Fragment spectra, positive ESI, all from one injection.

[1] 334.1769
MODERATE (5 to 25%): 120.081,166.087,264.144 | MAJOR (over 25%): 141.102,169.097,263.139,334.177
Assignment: [M+H]+ of C17H23N3O4; probably Ala-Pro-Phe, CC(N)C(=O)N1CCCC1C(=O)NC(Cc1ccccc1)C(=O)O or a near isomer. Likely class: Polypeptides. Estimated probability 0.75. tR 2.2 min.
Possible structures for C17H23N3O4 [M+H]+ (probability): Ala-Pro-Phe, CC(N)C(=O)N1CCCC1C(=O)NC(Cc1ccccc1)C(=O)O (0.75); not listed (0.25)
Fragment ions: m/z 334.177 C17H24N3O4+ precursor; m/z 263.139 C14H19N2O3+ (C3H5NO lost); m/z 169.097 C8H13N2O2+; m/z 166.087 C9H12NO2+; m/z 141.102 C7H13N2O+; m/z 120.081 C8H10N+

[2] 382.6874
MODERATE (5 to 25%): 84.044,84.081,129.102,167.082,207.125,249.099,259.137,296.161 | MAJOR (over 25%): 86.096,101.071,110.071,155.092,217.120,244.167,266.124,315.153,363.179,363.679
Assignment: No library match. Formula: undetermined. Fragments with one fitting formula: 101.071 C4H9N2O+, 86.096 C5H12N+, 84.081 C5H10N+, 84.044 C4H6NO+. Possible markers: 86.096 (leucine or isoleucine immonium), 84.081 (lysine or pipecolate immonium), 84.044 (glutamate or glutamine fragment). tR 2.2 min.

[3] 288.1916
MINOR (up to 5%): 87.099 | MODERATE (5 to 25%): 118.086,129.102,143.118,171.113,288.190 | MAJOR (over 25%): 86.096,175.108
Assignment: [M+H]+ of C13H25N3O4; a weak lead is Ile-Gly-Val, CCC(C)C(N)C(=O)NCC(=O)NC(C(=O)O)C(C)C or something close to it. Likely class: Polypeptides. Estimated probability 0.56. tR 2.0 min.
Possible structures for C13H25N3O4 [M+H]+ (probability): Ile-Gly-Val, CCC(C)C(N)C(=O)NCC(=O)NC(C(=O)O)C(C)C (0.56); Leu-Gly-Val, CC(C)CC(N)C(=O)NCC(=O)NC(C(=O)O)C(C)C (0.06); not listed (0.38)
Fragment ions: m/z 288.190 C13H26N3O4+ precursor; m/z 175.108 C7H15N2O3+; m/z 171.113 C8H15N2O2+; m/z 143.118 C7H15N2O+; m/z 129.102 C6H13N2O+; m/z 118.086 C5H12NO2+; m/z 86.096 C5H12N+

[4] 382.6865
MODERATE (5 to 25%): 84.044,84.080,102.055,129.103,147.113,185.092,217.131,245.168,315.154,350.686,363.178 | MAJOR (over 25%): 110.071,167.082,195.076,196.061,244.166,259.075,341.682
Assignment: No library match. Formula: undetermined. Fragments with one fitting formula: 129.103 C6H13N2O+, 102.055 C4H8NO2+, 84.080 C5H10N+, 84.044 C4H6NO+. Possible markers: 84.080 (lysine or pipecolate immonium), 84.044 (glutamate or glutamine fragment). tR 2.2 min.

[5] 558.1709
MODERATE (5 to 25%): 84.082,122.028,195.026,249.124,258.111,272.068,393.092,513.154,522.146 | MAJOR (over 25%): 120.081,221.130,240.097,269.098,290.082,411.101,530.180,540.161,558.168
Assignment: Ion C22H32N5O8S2+, likely [M+H]+ of C22H31N5O8S2; structure open. Estimated probability 0.84. tR 2.1 min.
Fragment ions: m/z 558.168 C22H32N5O8S2+ precursor; m/z 540.161 C22H30N5O7S2+ (H2O lost); m/z 522.146 C22H28N5O6S2+ (2 H2O lost); m/z 240.097 C10H14N3O4+; m/z 122.028 C3H8NO2S+; m/z 120.081 C8H10N+

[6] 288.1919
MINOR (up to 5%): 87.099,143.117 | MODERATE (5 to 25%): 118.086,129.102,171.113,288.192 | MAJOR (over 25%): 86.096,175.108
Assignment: [M+H]+ of C13H25N3O4; a weak lead is Ile-Gly-Val, CCC(C)C(N)C(=O)NCC(=O)NC(C(=O)O)C(C)C or something close to it. Likely class: Polypeptides. Estimated probability 0.56. tR 2.0 min.
Possible structures for C13H25N3O4 [M+H]+ (probability): Ile-Gly-Val, CCC(C)C(N)C(=O)NCC(=O)NC(C(=O)O)C(C)C (0.56); Leu-Gly-Val, CC(C)CC(N)C(=O)NCC(=O)NC(C(=O)O)C(C)C (0.06); not listed (0.38)
Fragment ions: m/z 288.192 C13H26N3O4+ precursor; m/z 175.108 C7H15N2O3+; m/z 171.113 C8H15N2O2+; m/z 143.117 C7H15N2O+; m/z 129.102 C6H13N2O+; m/z 118.086 C5H12NO2+; m/z 86.096 C5H12N+

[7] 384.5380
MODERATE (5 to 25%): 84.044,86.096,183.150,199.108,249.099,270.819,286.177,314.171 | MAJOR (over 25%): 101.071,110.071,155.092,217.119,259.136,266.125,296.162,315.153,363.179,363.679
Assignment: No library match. Formula: undetermined. Fragments with one fitting formula: 101.071 C4H9N2O+, 86.096 C5H12N+, 84.044 C4H6NO+. Possible markers: 86.096 (leucine or isoleucine immonium), 84.044 (glutamate or glutamine fragment). tR 2.1 min.

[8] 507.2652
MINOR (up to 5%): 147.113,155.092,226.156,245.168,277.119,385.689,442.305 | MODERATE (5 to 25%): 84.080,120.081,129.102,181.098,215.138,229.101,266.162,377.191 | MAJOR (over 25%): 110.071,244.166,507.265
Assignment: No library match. Formula: undetermined. Fragments with one fitting formula: 120.081 C8H10N+, 84.080 C5H10N+. Possible markers: 84.080 (lysine or pipecolate immonium). tR 2.2 min.

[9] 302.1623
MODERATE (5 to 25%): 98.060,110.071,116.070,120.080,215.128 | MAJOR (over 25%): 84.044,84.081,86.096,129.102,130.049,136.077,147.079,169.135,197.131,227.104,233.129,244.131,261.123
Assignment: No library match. Formula: undetermined. Fragments with one fitting formula: 136.077 C8H10NO+, 116.070 C5H10NO2+, 86.096 C5H12N+, 84.081 C5H10N+, 84.044 C4H6NO+. Possible markers: 136.077 (tyrosine immonium), 86.096 (leucine or isoleucine immonium), 84.081 (lysine or pipecolate immonium). tR 2.3 min.

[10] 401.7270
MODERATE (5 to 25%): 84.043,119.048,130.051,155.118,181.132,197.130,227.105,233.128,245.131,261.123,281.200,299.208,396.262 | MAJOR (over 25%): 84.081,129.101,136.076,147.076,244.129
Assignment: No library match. Formula: undetermined. Fragments with one fitting formula: 84.081 C5H10N+. Possible markers: 84.081 (lysine or pipecolate immonium). tR 2.2 min.

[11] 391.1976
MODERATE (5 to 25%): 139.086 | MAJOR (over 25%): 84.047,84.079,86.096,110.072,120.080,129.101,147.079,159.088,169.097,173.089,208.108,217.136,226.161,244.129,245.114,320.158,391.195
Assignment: Ion formula probably C22H28N2NaO3+. This scan alone may not settle the call. Estimated probability 0.55. tR 2.0 min.
Fragment ions: m/z 391.195 C22H28N2NaO3+ precursor; m/z 245.114 C13H18NaO3+; m/z 244.129 C13H19NNaO2+; m/z 208.108 C13H15NNa+; m/z 173.089 C5H14N2NaO3+; m/z 159.088 C8H12N2Na+; m/z 147.079 C10H11O+; m/z 139.086 C7H11N2O+; m/z 129.101 C6H13N2O+; m/z 120.080 C8H10N+; m/z 86.096 C5H12N+

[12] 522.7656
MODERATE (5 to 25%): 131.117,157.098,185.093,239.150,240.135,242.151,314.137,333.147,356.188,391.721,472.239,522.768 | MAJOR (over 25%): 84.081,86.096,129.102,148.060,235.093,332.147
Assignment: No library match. Formula: undetermined. Fragments with one fitting formula: 86.096 C5H12N+, 84.081 C5H10N+. Possible markers: 86.096 (leucine or isoleucine immonium), 84.081 (lysine or pipecolate immonium). tR 2.1 min.

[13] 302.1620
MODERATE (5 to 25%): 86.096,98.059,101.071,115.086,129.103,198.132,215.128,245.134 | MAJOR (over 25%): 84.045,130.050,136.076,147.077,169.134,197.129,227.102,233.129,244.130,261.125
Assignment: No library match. Formula: undetermined. Fragments with one fitting formula: 169.134 C9H17N2O+, 130.050 C5H8NO3+, 129.103 C6H13N2O+, 115.086 C5H11N2O+, 101.071 C4H9N2O+, 86.096 C5H12N+, 84.045 C4H6NO+. Possible markers: 86.096 (leucine or isoleucine immonium), 84.045 (glutamate or glutamine fragment). tR 2.3 min.

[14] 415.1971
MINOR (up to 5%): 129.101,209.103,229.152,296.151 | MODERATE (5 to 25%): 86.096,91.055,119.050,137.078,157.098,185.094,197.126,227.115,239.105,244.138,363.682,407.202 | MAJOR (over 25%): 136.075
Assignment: Ion C21H27N4O5+, likely [M+H]+ of C21H26N4O5; structure open. This scan alone may not settle the call. Estimated probability 0.73. tR 2.1 min.
Fragment ions: m/z 209.103 C9H13N4O2+; m/z 197.126 C10H17N2O2+; m/z 157.098 C7H13N2O2+; m/z 136.075 C8H10NO+; m/z 129.101 C6H13N2O+; m/z 119.050 C8H7O+; m/z 91.055 C7H7+; m/z 86.096 C5H12N+

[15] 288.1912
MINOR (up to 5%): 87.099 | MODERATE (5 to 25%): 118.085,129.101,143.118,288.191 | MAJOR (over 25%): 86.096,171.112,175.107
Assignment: [M+H]+ of C13H25N3O4; a weak lead is Ile-Gly-Val, CCC(C)C(N)C(=O)NCC(=O)NC(C(=O)O)C(C)C or something close to it. Likely class: Polypeptides. Estimated probability 0.56. tR 2.0 min.
Possible structures for C13H25N3O4 [M+H]+ (probability): Ile-Gly-Val, CCC(C)C(N)C(=O)NCC(=O)NC(C(=O)O)C(C)C (0.56); Leu-Gly-Val, CC(C)CC(N)C(=O)NCC(=O)NC(C(=O)O)C(C)C (0.06); not listed (0.38)
Fragment ions: m/z 288.191 C13H26N3O4+ precursor; m/z 175.107 C7H15N2O3+; m/z 171.112 C8H15N2O2+; m/z 143.118 C7H15N2O+; m/z 129.101 C6H13N2O+; m/z 118.085 C5H12NO2+; m/z 86.096 C5H12N+

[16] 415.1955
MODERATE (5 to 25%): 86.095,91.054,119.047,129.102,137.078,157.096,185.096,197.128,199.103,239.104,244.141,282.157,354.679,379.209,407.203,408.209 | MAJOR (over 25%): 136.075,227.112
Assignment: Ion formula probably C21H27N4O5+. This scan alone may not settle the call. Estimated probability 0.69. tR 2.1 min.
Fragment ions: m/z 239.104 C11H15N2O4+; m/z 227.112 C9H15N4O3+; m/z 199.103 C4H15N4O5+; m/z 197.128 C10H17N2O2+; m/z 185.096 C13H13O+; m/z 157.096 C7H13N2O2+; m/z 136.075 C8H10NO+; m/z 129.102 C6H13N2O+; m/z 119.047 C6H5N3+•; m/z 91.054 C7H7+; m/z 86.095 C5H12N+

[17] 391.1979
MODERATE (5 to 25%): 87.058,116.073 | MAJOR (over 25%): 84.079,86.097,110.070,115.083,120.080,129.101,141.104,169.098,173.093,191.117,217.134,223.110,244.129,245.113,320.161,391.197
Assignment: Ion formula probably C19H27N4O5+. Estimated probability 0.72. tR 2.0 min.
Fragment ions: m/z 391.197 C19H27N4O5+ precursor; m/z 320.161 C16H22N3O4+ (C3H5NO lost); m/z 245.113 C10H17N2O5+; m/z 244.129 C10H18N3O4+; m/z 217.134 C13H17N2O+; m/z 191.117 C11H15N2O+; m/z 173.093 C10H11N3+•; m/z 169.098 C8H13N2O2+; m/z 129.101 C6H13N2O+; m/z 120.080 C8H10N+; m/z 110.070 C5H8N3+; m/z 86.097 C5H12N+

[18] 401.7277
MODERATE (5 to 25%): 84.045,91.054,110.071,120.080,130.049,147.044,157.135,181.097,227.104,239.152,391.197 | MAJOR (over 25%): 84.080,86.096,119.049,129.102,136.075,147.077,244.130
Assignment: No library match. Formula: undetermined. Fragments with one fitting formula: 130.049 C5H8NO3+, 120.080 C8H10N+, 91.054 C7H7+, 86.096 C5H12N+, 84.080 C5H10N+, 84.045 C4H6NO+. Possible markers: 120.080 (phenylalanine immonium), 91.054 (benzyl or tropylium), 86.096 (leucine or isoleucine immonium). tR 2.2 min.

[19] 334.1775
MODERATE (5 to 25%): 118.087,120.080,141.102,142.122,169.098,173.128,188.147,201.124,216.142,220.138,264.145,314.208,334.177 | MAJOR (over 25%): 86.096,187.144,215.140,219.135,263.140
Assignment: [M+H]+ of C17H23N3O4; probably Ala-Pro-Phe, CC(N)C(=O)N1CCCC1C(=O)NC(Cc1ccccc1)C(=O)O or a near isomer. Estimated probability 0.71. tR 2.2 min.
Possible structures for C17H23N3O4 [M+H]+ (probability): Ala-Pro-Phe, CC(N)C(=O)N1CCCC1C(=O)NC(Cc1ccccc1)C(=O)O (0.71); not listed (0.29)
Fragment ions: m/z 334.177 C17H24N3O4+ precursor; m/z 263.140 C14H19N2O3+ (C3H5NO lost); m/z 219.135 C12H17N3O+•; m/z 215.140 C10H19N2O3+; m/z 201.124 C9H17N2O3+; m/z 187.144 C9H19N2O2+; m/z 173.128 C8H17N2O2+; m/z 169.098 C8H13N2O2+; m/z 142.122 C8H16NO+; m/z 141.102 C7H13N2O+; m/z 120.080 C8H10N+; m/z 118.087 C5H12NO2+; m/z 86.096 C5H12N+

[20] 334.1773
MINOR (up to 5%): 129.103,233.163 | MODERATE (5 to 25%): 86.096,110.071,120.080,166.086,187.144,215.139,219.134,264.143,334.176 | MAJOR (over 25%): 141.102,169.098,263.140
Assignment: [M+H]+ of C17H23N3O4; probably Ala-Pro-Phe, CC(N)C(=O)N1CCCC1C(=O)NC(Cc1ccccc1)C(=O)O or a near isomer. Likely class: Polypeptides. Estimated probability 0.74. tR 2.2 min.
Possible structures for C17H23N3O4 [M+H]+ (probability): Ala-Pro-Phe, CC(N)C(=O)N1CCCC1C(=O)NC(Cc1ccccc1)C(=O)O (0.74); not listed (0.26)
Fragment ions: m/z 334.176 C17H24N3O4+ precursor; m/z 263.140 C14H19N2O3+ (C3H5NO lost); m/z 233.163 C14H21N2O+; m/z 219.134 C9H19N2O4+; m/z 215.139 C10H19N2O3+; m/z 187.144 C9H19N2O2+; m/z 166.086 C9H12NO2+; m/z 141.102 C7H13N2O+; m/z 129.103 C6H13N2O+; m/z 120.080 C8H10N+; m/z 110.071 C5H8N3+; m/z 86.096 C5H12N+

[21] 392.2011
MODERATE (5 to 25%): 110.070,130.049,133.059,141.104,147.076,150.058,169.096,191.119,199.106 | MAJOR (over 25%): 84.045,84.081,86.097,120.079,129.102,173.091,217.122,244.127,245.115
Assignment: Ion formula probably C19H27N4O5+. What was isolated is the M+1 isotope of that ion. Estimated probability 0.62. tR 2.1 min.

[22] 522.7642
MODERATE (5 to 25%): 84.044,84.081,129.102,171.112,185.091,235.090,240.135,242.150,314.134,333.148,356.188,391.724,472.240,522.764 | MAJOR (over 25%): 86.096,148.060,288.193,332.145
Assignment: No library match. Formula: undetermined. Fragments with one fitting formula: 86.096 C5H12N+, 84.081 C5H10N+, 84.044 C4H6NO+. Possible markers: 86.096 (leucine or isoleucine immonium), 84.081 (lysine or pipecolate immonium). tR 2.0 min.

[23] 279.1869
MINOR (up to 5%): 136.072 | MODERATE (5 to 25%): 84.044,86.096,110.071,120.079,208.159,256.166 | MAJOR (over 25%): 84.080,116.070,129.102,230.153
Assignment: Ion formula probably C19H23N2+. This scan alone may not settle the call. Much of the strong signal is not assigned to this ion. tR 2.2 min.

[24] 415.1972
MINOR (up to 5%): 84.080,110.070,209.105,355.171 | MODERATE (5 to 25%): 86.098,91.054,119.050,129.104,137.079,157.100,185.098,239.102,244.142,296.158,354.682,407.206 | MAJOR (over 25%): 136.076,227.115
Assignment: Ion C21H27N4O5+, likely [M+H]+ of C21H26N4O5; structure open. This scan alone may not settle the call. Estimated probability 0.72. tR 2.1 min.
Fragment ions: m/z 296.158 C14H22N3O4+; m/z 239.102 C11H15N2O4+; m/z 209.105 C14H13N2+; m/z 157.100 C12H13+; m/z 136.076 C8H10NO+; m/z 110.070 C5H8N3+; m/z 91.054 C7H7+; m/z 84.080 C5H10N+

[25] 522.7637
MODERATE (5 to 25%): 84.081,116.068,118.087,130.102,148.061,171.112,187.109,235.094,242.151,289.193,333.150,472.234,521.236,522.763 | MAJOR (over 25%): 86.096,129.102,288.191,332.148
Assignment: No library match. Formula: undetermined. Fragments with one fitting formula: 118.087 C5H12NO2+, 86.096 C5H12N+, 84.081 C5H10N+. Possible markers: 86.096 (leucine or isoleucine immonium), 84.081 (lysine or pipecolate immonium). tR 2.0 min.

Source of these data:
Species named by the depositors: Homo sapiens
Acquired on: maXis
Sample metadata: medium: tryptic soy broth; strain: Bifidobacterium longum subsp. longum 1-6B; setting: anaerobic; method: C18 reverse phase, positive ESI, maXis Impact HD; extract: SPE, 100% methanol elution; material: culture supernatant
Data set: HMP cultures full set
Keywords: bacteria, cultures, gut
